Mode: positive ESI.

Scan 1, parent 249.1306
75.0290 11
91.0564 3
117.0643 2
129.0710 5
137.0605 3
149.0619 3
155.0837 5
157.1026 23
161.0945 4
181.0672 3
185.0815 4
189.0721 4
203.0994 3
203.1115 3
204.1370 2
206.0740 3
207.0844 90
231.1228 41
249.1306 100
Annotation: Mass differences fit C3H6 to 207.0844. By mass alone: 157.1026 C12H13+, 129.0710 C10H9+. No confident formula. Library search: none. RT = 15.1 min

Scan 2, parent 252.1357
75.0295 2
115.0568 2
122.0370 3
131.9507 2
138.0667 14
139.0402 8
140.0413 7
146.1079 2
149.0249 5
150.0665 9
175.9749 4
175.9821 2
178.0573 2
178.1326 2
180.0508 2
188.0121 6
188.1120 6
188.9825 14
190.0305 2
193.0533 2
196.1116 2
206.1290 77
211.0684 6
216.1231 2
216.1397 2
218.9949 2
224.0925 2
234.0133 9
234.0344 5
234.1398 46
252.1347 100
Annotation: C12H18N3O3+; most likely C12H17N3O3 as [M+H]+. No structure assigned. Class: Carboxylic acids and derivatives. Confidence 0.81. RT = 15.1 min.
Peak assignments: 138.0667: C6H8N3O+ | 139.0402: C7H7O3+ | 149.0249: C8H5O3+ | 150.0665: C7H8N3O+ | 206.1290: C11H16N3O+ loss of CH2O2 | 252.1347: precursor

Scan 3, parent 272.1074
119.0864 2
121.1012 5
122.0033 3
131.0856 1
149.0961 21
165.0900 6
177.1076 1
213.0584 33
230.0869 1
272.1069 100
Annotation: By mass alone: 121.1012 C9H13+, 119.0864 C9H11+. Ranked ion formulas (unconfirmed): C11H18N3O3S+ 0.40. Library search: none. RT = 15.1 min

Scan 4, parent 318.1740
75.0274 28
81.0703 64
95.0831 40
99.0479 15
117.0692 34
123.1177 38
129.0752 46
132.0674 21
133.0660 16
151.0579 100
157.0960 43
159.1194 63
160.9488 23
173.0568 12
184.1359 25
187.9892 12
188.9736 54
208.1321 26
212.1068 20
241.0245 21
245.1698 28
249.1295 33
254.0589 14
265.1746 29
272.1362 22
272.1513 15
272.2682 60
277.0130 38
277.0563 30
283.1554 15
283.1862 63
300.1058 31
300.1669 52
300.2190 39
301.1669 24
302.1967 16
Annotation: By mass alone: 123.1177 C9H15+, 81.0703 C6H9+. No confident formula. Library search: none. RT = 15.1 min

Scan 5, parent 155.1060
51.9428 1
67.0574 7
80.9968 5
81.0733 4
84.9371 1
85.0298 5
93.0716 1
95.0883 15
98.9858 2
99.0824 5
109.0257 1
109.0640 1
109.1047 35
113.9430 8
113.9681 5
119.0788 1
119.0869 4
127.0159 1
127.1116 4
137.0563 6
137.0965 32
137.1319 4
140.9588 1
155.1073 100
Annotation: Ion formula probably C9H15O2+. A better scan would help confirm this. RT = 15.1 min

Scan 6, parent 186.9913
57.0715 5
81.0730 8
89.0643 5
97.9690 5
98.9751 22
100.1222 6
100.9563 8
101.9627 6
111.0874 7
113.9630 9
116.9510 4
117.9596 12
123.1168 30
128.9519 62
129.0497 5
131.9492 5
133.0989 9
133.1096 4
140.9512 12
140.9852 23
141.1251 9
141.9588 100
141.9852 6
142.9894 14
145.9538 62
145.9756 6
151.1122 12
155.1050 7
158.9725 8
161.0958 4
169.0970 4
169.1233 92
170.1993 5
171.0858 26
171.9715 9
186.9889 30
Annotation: Reads as inorganic or metal-containing ion. A better scan would help confirm this. Confidence 0.78. RT = 15.1 min

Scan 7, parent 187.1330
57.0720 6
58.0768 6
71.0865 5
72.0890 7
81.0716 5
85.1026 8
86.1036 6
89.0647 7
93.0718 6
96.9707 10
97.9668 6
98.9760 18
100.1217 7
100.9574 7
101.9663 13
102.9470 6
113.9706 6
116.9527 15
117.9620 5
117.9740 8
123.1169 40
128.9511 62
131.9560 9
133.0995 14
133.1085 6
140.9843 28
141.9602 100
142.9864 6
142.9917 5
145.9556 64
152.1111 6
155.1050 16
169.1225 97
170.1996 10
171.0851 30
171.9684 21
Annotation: Composition C10H19O3+; not identified further. This ion alone may not settle the call. Much of the strong signal is not assigned to this ion. RT = 15.1 min

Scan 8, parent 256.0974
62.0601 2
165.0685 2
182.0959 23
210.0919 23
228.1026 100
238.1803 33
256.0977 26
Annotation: C15H14NO3+; most likely C15H13NO3 as [M+H]+. No structure assigned. Confidence 0.77. RT = 15.1 min.
Peak assignments: 182.0959: C13H12N+ loss of C2H2O3 | 210.0919: C14H12NO+ loss of CH2O2 | 228.1026: C14H14NO2+ loss of CO | 256.0977: precursor
Ranked candidates for C15H13NO3 [M+H]+: O=Cc1ccc2n1C(Cc1ccccc1)C(=O)OC2 0.31 | not listed 0.69

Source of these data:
Species: Aspergillus sydowii
Mass spectrometer: TripleTOF 5600
Run details: time: 4 days; strain: EXF-12860; method: TripleTOF 5600+ positive, Phenyl-Hexyl nanoLC; material: culture supernatant; treatment: 5.13 M NaCl
Title: Untargeted Metabolomics of cell-free extracts from Aspergillus sydowii grown under low- and high-salt conditions
